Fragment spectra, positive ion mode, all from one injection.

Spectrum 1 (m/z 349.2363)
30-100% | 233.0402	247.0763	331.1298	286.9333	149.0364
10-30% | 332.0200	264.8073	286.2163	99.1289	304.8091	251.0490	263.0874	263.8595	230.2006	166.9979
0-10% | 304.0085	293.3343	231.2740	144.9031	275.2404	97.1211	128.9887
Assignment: Tentative composition C21H33O4+. A better scan would help confirm this. Some main peaks are unassigned, so the spectrum may be mixed. RT = 2.0 min

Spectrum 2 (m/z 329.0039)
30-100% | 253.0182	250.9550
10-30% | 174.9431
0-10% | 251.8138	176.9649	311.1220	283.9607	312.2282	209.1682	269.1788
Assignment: Reads as inorganic or metal-containing ion. A better scan would help confirm this. (p = 0.78). RT = 2.0 min

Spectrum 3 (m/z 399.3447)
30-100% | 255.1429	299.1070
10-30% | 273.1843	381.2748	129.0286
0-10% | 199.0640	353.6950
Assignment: Ion formula C24H47O4+; adduct and structure open. A better scan would help confirm this. Some main peaks are unassigned, so the spectrum may be mixed. RT = 2.1 min

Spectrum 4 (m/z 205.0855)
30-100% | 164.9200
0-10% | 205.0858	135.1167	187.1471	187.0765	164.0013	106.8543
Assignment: Reads as inorganic or metal-containing ion. A better scan would help confirm this. (p = 0.78). RT = 2.1 min

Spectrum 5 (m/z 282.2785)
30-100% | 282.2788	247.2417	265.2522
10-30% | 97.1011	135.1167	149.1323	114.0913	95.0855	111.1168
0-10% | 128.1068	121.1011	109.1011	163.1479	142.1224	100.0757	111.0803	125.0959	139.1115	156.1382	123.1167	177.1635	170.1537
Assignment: Tentatively the lipid FA 18:1 amide (C18H35NO, [M+H]+). (p = 0.53). RT = 2.2 min.
Fragment ions: 95.0855 C7H11+; 97.1011 C7H13+; 100.0757 C5H10NO+; 109.1011 C8H13+; 111.0803 C7H11O+; 111.1168 C8H15+; 114.0913 C6H12NO+; 121.1011 C9H13+; 123.1167 C9H15+; 125.0959 C8H13O+; 128.1068 C7H14NO+; 135.1167 C10H15+; 139.1115 C9H15O+; 142.1224 C8H16NO+; 149.1323 C11H17+; 156.1382 C9H18NO+; 170.1537 C10H20NO+; 247.2417 C18H31+ loss of H2O + NH3; 265.2522 C18H33O+ loss of NH3; 282.2788 C18H36NO+ precursor

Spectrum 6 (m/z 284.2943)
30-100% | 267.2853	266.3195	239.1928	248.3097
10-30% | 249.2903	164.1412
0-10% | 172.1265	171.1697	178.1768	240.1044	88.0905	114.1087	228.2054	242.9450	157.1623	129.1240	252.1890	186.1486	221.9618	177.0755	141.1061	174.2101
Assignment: Tentative composition C18H38NO+. Some main peaks are unassigned, so the spectrum may be mixed. RT = 2.2 min

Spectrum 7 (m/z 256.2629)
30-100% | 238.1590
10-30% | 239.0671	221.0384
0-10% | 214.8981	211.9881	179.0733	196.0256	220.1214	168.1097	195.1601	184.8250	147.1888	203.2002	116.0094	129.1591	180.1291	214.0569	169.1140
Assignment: Tentative composition C16H34NO+. A better scan would help confirm this. Some main peaks are unassigned, so the spectrum may be mixed. RT = 2.3 min

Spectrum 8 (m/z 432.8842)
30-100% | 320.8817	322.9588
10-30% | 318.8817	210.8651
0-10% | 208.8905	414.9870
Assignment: Reads as inorganic or metal-containing ion. A better scan would help confirm this. (p = 0.78). RT = 2.3 min

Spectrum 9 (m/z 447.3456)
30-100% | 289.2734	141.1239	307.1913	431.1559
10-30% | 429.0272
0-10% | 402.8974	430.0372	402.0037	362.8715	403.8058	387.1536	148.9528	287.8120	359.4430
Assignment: Tentative composition C28H47O4+. (p = 0.80). RT = 2.4 min.
Fragment ions: 289.2734 C17H37O3+; 307.1913 C18H27O4+

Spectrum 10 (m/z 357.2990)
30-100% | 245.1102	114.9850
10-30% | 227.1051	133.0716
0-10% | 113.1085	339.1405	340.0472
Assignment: Ion formula C21H41O4+; adduct and structure open. A better scan would help confirm this. Some main peaks are unassigned, so the spectrum may be mixed. RT = 2.4 min

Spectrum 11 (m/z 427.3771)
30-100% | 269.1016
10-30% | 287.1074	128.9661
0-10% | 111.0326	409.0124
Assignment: Ion formula C26H51O4+; adduct and structure open. A better scan would help confirm this. Some main peaks are unassigned, so the spectrum may be mixed. RT = 2.4 min

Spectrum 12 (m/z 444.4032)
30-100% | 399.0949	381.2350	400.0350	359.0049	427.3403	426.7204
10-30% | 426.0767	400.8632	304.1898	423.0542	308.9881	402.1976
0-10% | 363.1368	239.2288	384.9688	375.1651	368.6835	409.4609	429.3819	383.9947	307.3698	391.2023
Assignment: Tentative composition C26H54NO4+. This ion alone may not settle the call. Some main peaks are unassigned, so the spectrum may be mixed. RT = 2.5 min

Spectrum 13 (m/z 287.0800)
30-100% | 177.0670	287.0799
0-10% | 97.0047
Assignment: Tentative composition C9H21O6P2+. (p = 0.67). RT = 2.5 min.
Fragment ions: 177.0670 C7H14O3P+; 287.0799 C9H21O6P2+ precursor
Ranked candidates for C9H20O6P2 [M+H]+: CCC1(COP(C)(=O)OC)COP(C)(=O)OC1, p=29%; none of these, p=71%

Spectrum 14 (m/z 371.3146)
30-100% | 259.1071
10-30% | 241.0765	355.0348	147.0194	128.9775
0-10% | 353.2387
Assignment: Tentative composition C22H43O4+. A better scan would help confirm this. Some main peaks are unassigned, so the spectrum may be mixed. RT = 2.6 min

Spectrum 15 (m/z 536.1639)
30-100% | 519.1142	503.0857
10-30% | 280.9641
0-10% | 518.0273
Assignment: Reads as siloxane background ion. A better scan would help confirm this. (p = 0.93). RT = 2.6 min

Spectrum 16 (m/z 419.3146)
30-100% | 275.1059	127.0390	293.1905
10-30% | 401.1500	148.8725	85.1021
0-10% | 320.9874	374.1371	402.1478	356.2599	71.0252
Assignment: Tentative composition C26H43O4+. A better scan would help confirm this. Some main peaks are unassigned, so the spectrum may be mixed. RT = 2.6 min

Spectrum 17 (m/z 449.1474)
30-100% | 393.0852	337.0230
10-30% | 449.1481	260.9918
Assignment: Tentative composition C19H31O8P2+. A better scan would help confirm this. (p = 0.71). RT = 2.8 min.
Fragment ions: 260.9918 C5H11O8P2+; 337.0230 C11H15O8P2+; 393.0852 C15H23O8P2+ loss of C4H8; 449.1481 C19H31O8P2+ precursor
Ranked candidates for C19H30O8P2 [M+H]+: CC(C)(C)c1ccc(OP2(=O)OCC3(COP(=O)(O)OC3)CO2)c(C(C)(C)C)c1, p=32%; none of these, p=68%

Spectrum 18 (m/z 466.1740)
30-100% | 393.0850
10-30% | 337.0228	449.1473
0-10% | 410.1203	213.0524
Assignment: Tentative composition C19H34NO8P2+. This ion alone may not settle the call. (p = 0.53). RT = 2.8 min.
Fragment ions: 337.0228 C11H15O8P2+; 393.0850 C15H23O8P2+ loss of C4H11N; 449.1473 C19H31O8P2+ loss of NH3

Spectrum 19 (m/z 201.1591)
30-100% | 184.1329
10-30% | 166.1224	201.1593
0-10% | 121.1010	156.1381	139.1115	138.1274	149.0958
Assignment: [M+H]+ of C10H20N2O2; a weak lead is decanediamide, NC(=O)CCCCCCCCC(N)=O or something close to it. (p = 0.50). RT = 3.0 min.
Fragment ions: 121.1010 C9H13+ loss of CH8N2O2; 139.1115 C9H15O+ loss of CH6N2O; 156.1381 C9H18NO+ loss of CH3NO; 166.1224 C10H16NO+ loss of H2O + NH3; 184.1329 C10H18NO2+ loss of NH3; 201.1593 C10H21N2O2+ precursor
Ranked candidates for C10H20N2O2 [M+H]+: decanediamide, NC(=O)CCCCCCCCC(N)=O, p=38%; 2-methylnonanediamide, CC(CCCCCCC(N)=O)C(N)=O, p=3%; none of these, p=59%

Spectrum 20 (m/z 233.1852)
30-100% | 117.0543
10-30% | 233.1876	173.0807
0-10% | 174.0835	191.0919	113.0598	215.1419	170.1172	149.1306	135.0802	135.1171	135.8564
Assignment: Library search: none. Tentative formulas, best first: C11H25N2O3+ 0.21. Fragments with one fitting formula: 117.0543 C5H9O3+. RT = 3.0 min

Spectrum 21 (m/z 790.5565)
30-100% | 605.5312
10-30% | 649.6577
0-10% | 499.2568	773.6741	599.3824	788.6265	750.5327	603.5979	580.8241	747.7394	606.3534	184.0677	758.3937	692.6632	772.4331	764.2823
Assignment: Tentative composition C42H81NO10P+. (p = 0.78). RT = 3.0 min.
Fragment ions: 605.5312 C35H73O7+

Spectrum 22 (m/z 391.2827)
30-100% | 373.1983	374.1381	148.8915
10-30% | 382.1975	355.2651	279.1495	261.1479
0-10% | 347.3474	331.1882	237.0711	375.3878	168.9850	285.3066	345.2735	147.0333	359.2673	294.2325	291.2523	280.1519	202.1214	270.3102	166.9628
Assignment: Tentative composition C24H39O4+. Some main peaks are unassigned, so the spectrum may be mixed. RT = 3.2 min

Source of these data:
Organism or sample type: Mus musculus
Acquired on: LTQ Orbitrap Velos
Study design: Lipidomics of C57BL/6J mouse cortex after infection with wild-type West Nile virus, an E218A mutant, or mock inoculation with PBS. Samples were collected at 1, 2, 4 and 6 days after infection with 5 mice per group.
Treatment: wild-type West Nile virus
Method: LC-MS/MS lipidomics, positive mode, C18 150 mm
Time: 2 days
Extract: MPLEx chloroform/methanol, lipid phase
Material: brain cortex
Strain: C57BL/6J
Project: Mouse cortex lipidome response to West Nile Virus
